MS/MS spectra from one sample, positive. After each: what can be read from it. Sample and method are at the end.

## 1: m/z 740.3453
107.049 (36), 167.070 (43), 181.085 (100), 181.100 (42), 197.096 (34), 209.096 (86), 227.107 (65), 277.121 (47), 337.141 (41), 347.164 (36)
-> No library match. No confident formula. By mass alone: 107.049 C7H7O+. tR 8.2 min.

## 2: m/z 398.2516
159.080 (25) <C11H11O+>, 201.090 (32) <C13H13O2+ (C8H23NO4 lost)>, 225.127 (23), 243.137 (54), 257.153 (29), 275.162 (45), 313.178 (20) <C20H25O3+ (CH11NO3 lost)>, 317.207 (24), 345.205 (29) <C21H29O4+ (2 H2O + NH3 lost)>, 363.216 (100) <C21H31O5+ (H2O + NH3 lost)>
-> Tentative composition C21H36NO6+. Estimated probability 0.85. tR 8.0 min.

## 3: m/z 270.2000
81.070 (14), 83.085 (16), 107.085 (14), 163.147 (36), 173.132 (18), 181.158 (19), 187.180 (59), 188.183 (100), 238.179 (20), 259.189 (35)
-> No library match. No confident formula. By mass alone: 163.147 C12H19+, 107.085 C8H11+, 83.085 C6H11+, 81.070 C6H9+. tR 8.7 min.

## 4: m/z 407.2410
95.085 (22) <C7H11+>, 115.075 (64) <C6H11O2+>, 143.070 (32) <C7H11O3+>, 187.147 (100) <C14H19+>, 203.142 (82) <C14H19O+>, 253.194 (27) <C19H25+ (C4H10O6 lost)>, 293.188 (22) <C21H25O+ (C2H10O5 lost)>, 295.204 (32) <C21H27O+ (C2H8O5 lost)>, 313.214 (52) <C21H29O2+ (C2H6O4 lost)>, 343.226 (22) <C22H31O3+ (CH2O2 + H2O lost)>
-> Tentative composition C23H35O6+. Estimated probability 0.84. tR 9.4 min.

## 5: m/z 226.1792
81.070 (5) <C6H9+ (C7H15NO2 lost)>, 84.959 (23), 102.970 (4), 143.996 (16), 149.132 (14) <C11H17+ (C2H7NO2 lost)>, 161.969 (4), 162.007 (38), 166.158 (13) <C11H20N+ (C2H4O2 lost)>, 194.153 (100) <C12H20NO+ (CH4O lost)>, 226.179 (10) <C13H24NO2+ precursor>
-> Tentative composition C13H24NO2+. Another ion of the same compound would help confirm this. Estimated probability 0.84. tR 8.4 min.

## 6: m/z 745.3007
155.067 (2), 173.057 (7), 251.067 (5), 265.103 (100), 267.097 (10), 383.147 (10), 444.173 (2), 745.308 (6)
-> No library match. Tentative formulas, best first: C36H50NaO15+, score 0.44. tR 8.2 min.

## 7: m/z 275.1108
79.054 (4) <C6H7+ (C6H12O7 lost)>, 81.070 (18) <C6H9+ (C6H10O7 lost)>, 87.044 (4), 89.023 (46) <C3H5O3+ (C9H14O4 lost)>, 129.054 (100) <C6H9O3+ (C6H10O4 lost)>, 145.101 (3), 201.125 (3), 210.950 (3), 229.906 (3), 243.111 (3)
-> Tentative composition C12H19O7+. Another ion of the same compound would help confirm this. Estimated probability 0.69. tR 8.5 min.

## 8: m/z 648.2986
181.100 (42) <C14H13+>, 209.095 (95) <C15H13O+>, 227.106 (53) <C15H15O2+>, 271.131 (45) <C17H19O3+>, 301.156 (26) <C22H21O+>, 305.152 (27) <C21H21O2+>, 323.126 (37) <C20H19O4+>, 347.163 (76) <C23H23O3+>, 365.173 (100) <C23H25O4+>, 435.179 (52)
-> Tentative composition C33H46NO12+. Estimated probability 0.60. tR 8.8 min.

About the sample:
Source given for the study: environmental samples
Acquired on: Q Exactive
Preparation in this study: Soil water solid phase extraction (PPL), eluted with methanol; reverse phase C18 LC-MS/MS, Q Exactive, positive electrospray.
Study design: Non-targeted LC-MS/MS of dissolved organic matter extracted from Amazon rain-forest soil water. Samples appear to be taken at several sites, replicate plots and depths or times, alongside blanks and QC runs.
Sample: setting: Amazon rain-forest soil; method: C18 reverse phase, positive mode, Q Exactive; material: soil dissolved organic matter; extract: solid phase extraction (PPL), methanol
Dataset: Soil DOM
Tags: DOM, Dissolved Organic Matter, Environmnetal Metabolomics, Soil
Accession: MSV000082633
